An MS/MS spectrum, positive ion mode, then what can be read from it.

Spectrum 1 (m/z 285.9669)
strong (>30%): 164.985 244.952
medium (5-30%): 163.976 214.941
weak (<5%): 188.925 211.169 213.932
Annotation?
Likely inorganic or metal-containing ion. It comes off at 13.6 min.

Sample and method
Species: Ceratotherium simum
Mass spectrometer: Q Exactive
Method: LC-MS/MS, Q Exactive, DDA
Extract: 50% methanol
Material: feces
Title: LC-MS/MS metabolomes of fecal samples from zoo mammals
